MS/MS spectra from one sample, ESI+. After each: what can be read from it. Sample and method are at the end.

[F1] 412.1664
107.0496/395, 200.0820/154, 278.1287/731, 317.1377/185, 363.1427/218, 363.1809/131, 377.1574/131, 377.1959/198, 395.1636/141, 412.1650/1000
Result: The ion is C25H22N3O3+. This scan alone may not settle the call. RT 477 s.

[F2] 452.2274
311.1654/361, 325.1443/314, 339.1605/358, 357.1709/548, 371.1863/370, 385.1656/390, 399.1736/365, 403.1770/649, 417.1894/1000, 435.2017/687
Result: The ion is C23H34NO8+. RT 477 s.
Fragment ions: 311.1654 = C20H23O3+ (C3H11NO5 lost); 325.1443 = C20H21O4+ (C3H13NO4 lost); 339.1605 = C21H23O4+ (C2H11NO4 lost); 357.1709 = C21H25O5+ (C2H9NO3 lost); 371.1863 = C22H27O5+ (CH7NO3 lost); 385.1656 = C22H25O6+ (CH9NO2 lost); 403.1770 = C22H27O7+ (CH7NO lost); 435.2017 = C23H31O8+ (NH3 lost)

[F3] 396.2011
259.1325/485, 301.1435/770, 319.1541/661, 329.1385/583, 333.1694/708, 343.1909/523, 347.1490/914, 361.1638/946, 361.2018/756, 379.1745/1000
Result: C20H30NO7+; most likely C20H26O7 as [M+NH4]+. No structure assigned. RT 478 s.

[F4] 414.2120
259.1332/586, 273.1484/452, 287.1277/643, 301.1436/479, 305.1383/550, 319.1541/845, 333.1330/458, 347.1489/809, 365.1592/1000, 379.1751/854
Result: C20H32NO8+; most likely C20H28O8 as [M+NH4]+. No structure assigned. RT 478 s.
Fragment ions: 301.1436 = C18H21O4+ (C2H11NO4 lost); 305.1383 = C17H21O5+ (C3H11NO3 lost); 319.1541 = C18H23O5+ (C2H9NO3 lost); 347.1489 = C19H23O6+ (CH9NO2 lost); 379.1751 = C20H27O7+ (H2O + NH3 lost)

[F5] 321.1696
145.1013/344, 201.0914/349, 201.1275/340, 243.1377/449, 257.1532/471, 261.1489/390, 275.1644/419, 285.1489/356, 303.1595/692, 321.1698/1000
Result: C18H25O5+; most likely C18H24O5 as [M+H]+. No structure assigned. RT 478 s.
Fragment ions: 145.1013 = C11H13+ (C7H12O5 lost); 201.0914 = C13H13O2+ (C5H12O3 lost); 201.1275 = C14H17O+ (C4H8O4 lost); 261.1489 = C16H21O3+ (C2H4O2 lost); 275.1644 = C17H23O3+ (CH2O2 lost); 285.1489 = C18H21O3+ (2 H2O lost); 303.1595 = C18H23O4+ (H2O lost); 321.1698 = C18H25O5+ (precursor)

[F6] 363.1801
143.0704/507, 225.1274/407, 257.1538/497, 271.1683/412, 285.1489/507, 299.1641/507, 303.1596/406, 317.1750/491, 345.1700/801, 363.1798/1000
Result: C20H27O6+; most likely C20H26O6 as [M+H]+. No structure assigned. RT 481 s.
Fragment ions: 143.0704 = C7H11O3+; 225.1274 = C16H17O+ (C4H10O5 lost); 257.1538 = C17H21O2+ (C3H6O4 lost); 285.1489 = C18H21O3+ (C2H6O3 lost); 299.1641 = C19H23O3+ (CH2O2 + H2O lost); 303.1596 = C18H23O4+ (C2H4O2 lost); 317.1750 = C19H25O4+ (CH2O2 lost); 345.1700 = C20H25O5+ (H2O lost); 363.1798 = C20H27O6+ (precursor)

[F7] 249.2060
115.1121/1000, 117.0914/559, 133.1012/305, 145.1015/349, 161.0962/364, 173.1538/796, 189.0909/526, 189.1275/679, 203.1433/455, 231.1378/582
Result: C13H29O4+; most likely C13H28O4 as [M+H]+. No structure assigned. Much of the strong signal is not assigned to this ion. RT 484 s.

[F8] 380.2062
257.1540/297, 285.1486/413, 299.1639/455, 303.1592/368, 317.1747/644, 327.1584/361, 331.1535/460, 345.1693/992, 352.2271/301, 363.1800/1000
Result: C20H30NO6+; most likely C20H26O6 as [M+NH4]+. No structure assigned. RT 485 s.

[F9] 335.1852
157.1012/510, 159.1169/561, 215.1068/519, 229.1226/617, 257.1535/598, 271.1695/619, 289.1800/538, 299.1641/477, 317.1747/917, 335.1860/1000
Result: The ion is C19H27O5+. RT 488 s.
Fragment ions: 157.1012 = C12H13+ (C7H14O5 lost); 159.1169 = C12H15+ (C7H12O5 lost); 215.1068 = C14H15O2+ (C5H12O3 lost); 229.1226 = C15H17O2+ (C4H10O3 lost); 271.1695 = C18H23O2+ (CH2O2 + H2O lost); 289.1800 = C18H25O3+ (CH2O2 lost); 299.1641 = C19H23O3+ (2 H2O lost); 335.1860 = C19H27O5+ (precursor)

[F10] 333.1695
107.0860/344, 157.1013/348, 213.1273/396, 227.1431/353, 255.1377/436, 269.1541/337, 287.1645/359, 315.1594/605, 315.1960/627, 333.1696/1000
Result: The ion is C19H25O5+. RT 489 s.
Fragment ions: 107.0860 = C8H11+; 157.1013 = C12H13+ (C7H12O5 lost); 213.1273 = C15H17O+ (C4H8O4 lost); 227.1431 = C16H19O+ (C3H6O4 lost); 269.1541 = C18H21O2+ (CH2O2 + H2O lost); 287.1645 = C18H23O3+ (CH2O2 lost); 315.1594 = C19H23O4+ (H2O lost); 333.1696 = C19H25O5+ (precursor)

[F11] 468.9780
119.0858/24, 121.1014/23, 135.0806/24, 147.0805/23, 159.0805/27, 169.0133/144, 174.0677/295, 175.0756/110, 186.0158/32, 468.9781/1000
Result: Low-mass fragments fit 135.0806 C9H11O+, 121.1014 C9H13+, 119.0858 C9H11+. No formula scored well. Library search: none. RT 490 s.

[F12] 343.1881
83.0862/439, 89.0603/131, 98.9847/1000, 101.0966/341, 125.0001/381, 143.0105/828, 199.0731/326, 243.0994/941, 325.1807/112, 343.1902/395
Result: [M+H]+ of C14H31O7P; best candidate, uncertain: bis(2-butoxyethyl) 2-hydroxyethyl phosphate, CCCCOCCOP(=O)(OCCO)OCCOCCCC. RT 492 s.
Structure candidates for C14H31O7P [M+H]+, most likely first: bis(2-butoxyethyl) 2-hydroxyethyl phosphate, CCCCOCCOP(=O)(OCCO)OCCOCCCC: 0.61; CCCCOCCOCCOP(=O)(O)OCCOCCCC (in silico): 0.05; not listed: 0.34
Fragment ions: 83.0862 = C6H11+; 89.0603 = C4H9O2+; 98.9847 = H4O4P+; 101.0966 = C6H13O+; 125.0001 = C2H6O4P+; 143.0105 = C2H8O5P+; 199.0731 = C6H16O5P+ (C8H16O2 lost); 243.0994 = C8H20O6P+ (C6H12O lost); 343.1902 = C14H32O7P+ (precursor)

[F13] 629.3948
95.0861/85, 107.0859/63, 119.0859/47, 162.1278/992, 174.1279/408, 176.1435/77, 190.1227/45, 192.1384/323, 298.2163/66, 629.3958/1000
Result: Low-mass fragments fit 174.1279 C12H16N+, 162.1278 C11H16N+, 107.0859 C8H11+, 95.0861 C7H11+. Tentative formulas, best first: C39H53N2O5+ 0.38. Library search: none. RT 494 s.

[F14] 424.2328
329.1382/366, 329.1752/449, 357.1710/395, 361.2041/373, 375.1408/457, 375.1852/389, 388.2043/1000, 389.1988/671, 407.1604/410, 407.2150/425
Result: C22H34NO7+; most likely C22H30O7 as [M+NH4]+. No structure assigned. RT 495 s.

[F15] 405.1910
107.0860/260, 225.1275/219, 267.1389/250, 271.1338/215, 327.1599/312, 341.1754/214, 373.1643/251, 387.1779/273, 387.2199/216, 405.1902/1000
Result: C22H29O7+; most likely C22H28O7 as [M+H]+. No structure assigned. RT 496 s.
Fragment ions: 107.0860 = C8H11+; 225.1275 = C16H17O+ (C6H12O6 lost); 267.1389 = C18H19O2+ (C4H10O5 lost); 271.1338 = C17H19O3+ (C5H10O4 lost); 327.1599 = C20H23O4+ (C2H6O3 lost); 341.1754 = C21H25O4+ (CH2O2 + H2O lost); 405.1902 = C22H29O7+ (precursor)

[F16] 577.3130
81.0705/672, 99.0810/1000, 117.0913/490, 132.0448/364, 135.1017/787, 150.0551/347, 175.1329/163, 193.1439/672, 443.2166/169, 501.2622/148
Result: Low-mass fragments fit 135.1017 C6H15O3+, 117.0913 C6H13O2+, 99.0810 C6H11O+, 81.0705 C6H9+. Tentative formulas, best first: C30H45N2O9+ 0.14. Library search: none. RT 499 s.

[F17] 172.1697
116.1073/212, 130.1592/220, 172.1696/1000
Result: C10H22NO+; most likely C10H21NO as [M+H]+. No structure assigned. RT 501 s.
Structure candidates for C10H21NO [M+H]+, most likely first: N,N-Dibutylacetamide, CCCCN(CCCC)C(C)=O: 0.39; not listed: 0.61
Fragment ions: 116.1073 = C6H14NO+ (C4H8 lost); 130.1592 = C8H20N+ (C2H2O lost); 172.1696 = C10H22NO+ (precursor)

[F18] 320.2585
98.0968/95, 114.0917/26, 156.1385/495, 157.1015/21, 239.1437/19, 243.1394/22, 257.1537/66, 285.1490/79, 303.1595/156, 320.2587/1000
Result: C20H34NO2+; most likely C20H33NO2 as [M+H]+. No structure assigned. RT 502 s.
Fragment ions: 98.0968 = C6H12N+; 114.0917 = C6H12NO+; 156.1385 = C9H18NO+ (C11H16O lost); 157.1015 = C12H13+ (C8H21NO2 lost); 320.2587 = C20H34NO2+ (precursor)

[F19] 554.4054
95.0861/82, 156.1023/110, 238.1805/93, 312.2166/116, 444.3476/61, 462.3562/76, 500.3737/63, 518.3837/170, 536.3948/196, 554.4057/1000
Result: C31H56NO7+; most likely C31H55NO7 as [M+H]+. No structure assigned. RT 504 s.
Fragment ions: 95.0861 = C7H11+; 156.1023 = C8H14NO2+; 238.1805 = C14H24NO2+; 444.3476 = C28H46NO3+ (C3H10O4 lost); 500.3737 = C31H50NO4+ (3 H2O lost); 536.3948 = C31H54NO6+ (H2O lost); 554.4057 = C31H56NO7+ (precursor)

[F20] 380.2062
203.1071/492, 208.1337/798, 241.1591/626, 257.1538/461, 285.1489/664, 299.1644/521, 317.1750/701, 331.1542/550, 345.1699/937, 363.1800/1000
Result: The ion is C20H30NO6+. RT 508 s.
Fragment ions: 203.1071 = C13H15O2+ (C7H15NO4 lost); 208.1337 = C12H18NO2+ (C8H12O4 lost); 241.1591 = C17H21O+ (C3H9NO5 lost); 257.1538 = C17H21O2+ (C3H9NO4 lost); 285.1489 = C18H21O3+ (C2H9NO3 lost); 299.1644 = C19H23O3+ (CH7NO3 lost); 317.1750 = C19H25O4+ (CH5NO2 lost); 331.1542 = C19H23O5+ (CH7NO lost); 345.1699 = C20H25O5+ (H2O + NH3 lost)

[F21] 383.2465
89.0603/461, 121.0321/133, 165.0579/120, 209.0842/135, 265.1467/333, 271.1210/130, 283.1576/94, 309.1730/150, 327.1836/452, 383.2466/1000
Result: Best ion formula, uncertain: C18H39O6S+. RT 510 s.
Fragment ions: 89.0603 = C4H9O2+; 121.0321 = C4H9O2S+; 165.0579 = C6H13O3S+; 209.0842 = C8H17O4S+ (C10H22O2 lost); 271.1210 = C10H23O6S+ (C8H16 lost); 283.1576 = C12H27O5S+ (C6H12O lost); 309.1730 = C14H29O5S+ (C4H10O lost); 327.1836 = C14H31O6S+ (C4H8 lost); 383.2466 = C18H39O6S+ (precursor)

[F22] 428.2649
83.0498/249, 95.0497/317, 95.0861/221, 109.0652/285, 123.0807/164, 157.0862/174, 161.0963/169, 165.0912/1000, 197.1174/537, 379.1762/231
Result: C22H38NO7+; most likely C22H37NO7 as [M+H]+. No structure assigned. RT 510 s.
Fragment ions: 83.0498 = C5H7O+; 95.0497 = C6H7O+; 95.0861 = C7H11+; 109.0652 = C7H9O+; 123.0807 = C8H11O+; 157.0862 = C8H13O3+; 161.0963 = C11H13O+; 165.0912 = C10H13O2+; 197.1174 = C11H17O3+

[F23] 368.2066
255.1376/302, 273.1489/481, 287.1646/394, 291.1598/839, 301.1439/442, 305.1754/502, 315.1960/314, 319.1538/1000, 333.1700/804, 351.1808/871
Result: C19H30NO6+; most likely C19H26O6 as [M+NH4]+. No structure assigned. RT 512 s.
Fragment ions: 273.1489 = C17H21O3+ (C2H9NO3 lost); 287.1646 = C18H23O3+ (CH7NO3 lost); 291.1598 = C17H23O4+ (C2H7NO2 lost); 301.1439 = C18H21O4+ (CH9NO2 lost); 305.1754 = C18H25O4+ (CH5NO2 lost); 333.1700 = C19H25O5+ (H2O + NH3 lost); 351.1808 = C19H27O6+ (NH3 lost)

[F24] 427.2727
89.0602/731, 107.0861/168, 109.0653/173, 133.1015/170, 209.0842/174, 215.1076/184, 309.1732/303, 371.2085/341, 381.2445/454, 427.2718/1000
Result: C20H43O7S+; most likely C20H42O7S as [M+H]+. No structure assigned. This scan alone may not settle the call. RT 513 s.
Fragment ions: 89.0602 = C4H9O2+; 107.0861 = C8H11+; 109.0653 = C7H9O+; 133.1015 = C10H13+; 209.0842 = C8H17O4S+; 309.1732 = C14H29O5S+ (C6H14O2 lost); 427.2718 = C20H43O7S+ (precursor)

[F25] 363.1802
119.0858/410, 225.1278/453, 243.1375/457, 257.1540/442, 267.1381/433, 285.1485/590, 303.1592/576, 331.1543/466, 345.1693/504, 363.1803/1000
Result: C20H27O6+; most likely C20H26O6 as [M+H]+. No structure assigned. RT 514 s.
Fragment ions: 119.0858 = C9H11+; 225.1278 = C16H17O+ (C4H10O5 lost); 257.1540 = C17H21O2+ (C3H6O4 lost); 267.1381 = C18H19O2+ (C2H8O4 lost); 285.1485 = C18H21O3+ (C2H6O3 lost); 303.1592 = C18H23O4+ (C2H4O2 lost); 331.1543 = C19H23O5+ (CH4O lost); 363.1803 = C20H27O6+ (precursor)

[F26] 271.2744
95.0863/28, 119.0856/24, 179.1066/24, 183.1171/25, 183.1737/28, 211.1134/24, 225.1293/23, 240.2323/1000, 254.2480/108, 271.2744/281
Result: Tentatively N-[3-(methylamino)propyl]dodecanamide, CCCCCCCCCCCC(=O)NCCCNC or a related isomer (C16H34N2O, [M+H]+). RT 515 s.
Structure candidates for C16H34N2O [M+H]+, most likely first: N-[3-(methylamino)propyl]dodecanamide, CCCCCCCCCCCC(=O)NCCCNC: 0.63; not listed: 0.37
Fragment ions: 240.2323 = C15H30NO+ (CH5N lost); 254.2480 = C16H32NO+ (NH3 lost); 271.2744 = C16H35N2O+ (precursor)

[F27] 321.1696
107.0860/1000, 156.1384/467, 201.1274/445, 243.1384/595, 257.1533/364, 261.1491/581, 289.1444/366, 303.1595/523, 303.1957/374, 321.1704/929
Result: C18H25O5+; most likely C18H24O5 as [M+H]+. No structure assigned. RT 516 s.
Fragment ions: 107.0860 = C8H11+; 201.1274 = C14H17O+ (C4H8O4 lost); 243.1384 = C16H19O2+ (C2H6O3 lost); 261.1491 = C16H21O3+ (C2H4O2 lost); 289.1444 = C17H21O4+ (CH4O lost); 303.1595 = C18H23O4+ (H2O lost); 321.1704 = C18H25O5+ (precursor)

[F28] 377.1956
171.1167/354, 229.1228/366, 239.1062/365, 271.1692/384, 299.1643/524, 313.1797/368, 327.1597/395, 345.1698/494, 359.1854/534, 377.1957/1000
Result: C21H29O6+; most likely C21H28O6 as [M+H]+. No structure assigned. RT 517 s.
Fragment ions: 171.1167 = C13H15+; 229.1228 = C15H17O2+ (C6H12O4 lost); 299.1643 = C19H23O3+ (C2H6O3 lost); 327.1597 = C20H23O4+ (CH6O2 lost); 345.1698 = C20H25O5+ (CH4O lost); 359.1854 = C21H27O5+ (H2O lost); 377.1957 = C21H29O6+ (precursor)

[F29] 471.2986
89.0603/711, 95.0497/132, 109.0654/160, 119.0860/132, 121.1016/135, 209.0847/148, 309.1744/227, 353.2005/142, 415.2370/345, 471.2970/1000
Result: Losses from the precursor: C4H8 to 415.2370. Low-mass fragments fit 121.1016 C9H13+, 119.0860 C9H11+, 109.0654 C7H9O+, 95.0497 C6H7O+, 89.0603 C4H9O2+. Tentative formulas, best first: C22H47O8S+ 0.14. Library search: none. RT 518 s.

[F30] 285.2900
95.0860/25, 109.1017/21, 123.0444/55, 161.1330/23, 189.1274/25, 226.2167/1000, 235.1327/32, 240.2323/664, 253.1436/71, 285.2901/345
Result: C17H37N2O+; most likely C17H36N2O as [M+H]+. No structure assigned. RT 519 s.
Structure candidates for C17H36N2O [M+H]+, most likely first: N-[3-(Dimethylamino)propyl]dodecanamide, CCCCCCCCCCCC(=O)NCCCN(C)C: 0.17; not listed: 0.83
Fragment ions: 226.2167 = C14H28NO+ (C3H9N lost); 240.2323 = C15H30NO+ (C2H7N lost); 285.2901 = C17H37N2O+ (precursor)

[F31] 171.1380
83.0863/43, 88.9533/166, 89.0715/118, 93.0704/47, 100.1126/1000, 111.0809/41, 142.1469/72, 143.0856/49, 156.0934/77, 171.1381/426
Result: C10H19O2+; most likely C10H18O2 as [M+H]+. No structure assigned. Much of the strong signal is not assigned to this ion. RT 520 s.

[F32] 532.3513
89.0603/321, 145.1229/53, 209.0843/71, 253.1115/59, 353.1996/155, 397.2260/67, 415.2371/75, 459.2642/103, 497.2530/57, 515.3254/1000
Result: Best ion formula, uncertain: C24H54NO9S+. RT 521 s.
Fragment ions: 89.0603 = C4H9O2+; 145.1229 = C8H17O2+; 253.1115 = C10H21O5S+; 415.2371 = C18H39O8S+ (C6H15NO lost); 459.2642 = C20H43O9S+ (C4H11N lost); 515.3254 = C24H51O9S+ (NH3 lost)

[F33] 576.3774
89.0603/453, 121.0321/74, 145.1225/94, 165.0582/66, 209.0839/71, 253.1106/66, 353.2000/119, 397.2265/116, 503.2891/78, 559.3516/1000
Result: C26H58NO10S+; most likely C26H54O10S as [M+NH4]+. No structure assigned. RT 522 s.
Fragment ions: 89.0603 = C4H9O2+; 121.0321 = C4H9O2S+; 145.1225 = C8H17O2+; 165.0582 = C6H13O3S+; 503.2891 = C22H47O10S+ (C4H11N lost); 559.3516 = C26H55O10S+ (NH3 lost)

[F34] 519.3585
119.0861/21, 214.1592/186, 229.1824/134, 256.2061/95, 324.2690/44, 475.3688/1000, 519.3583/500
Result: C33H47N2O3+; most likely C33H46N2O3 as [M+H]+. No structure assigned. RT 526 s.
Fragment ions: 214.1592 = C15H20N+; 229.1824 = C16H23N+•; 256.2061 = C18H26N+; 324.2690 = C23H34N+ (C10H13NO3 lost); 475.3688 = C32H47N2O+ (CO2 lost); 519.3583 = C33H47N2O3+ (precursor)

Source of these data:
Source given for the study: environmental samples
MS platform: Q Exactive
Preparation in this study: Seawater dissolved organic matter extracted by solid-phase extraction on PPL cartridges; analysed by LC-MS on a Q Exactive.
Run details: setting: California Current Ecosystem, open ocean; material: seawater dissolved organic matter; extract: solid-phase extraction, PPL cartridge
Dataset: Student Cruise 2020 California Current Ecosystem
Tags: DOM, Ocean, CCE
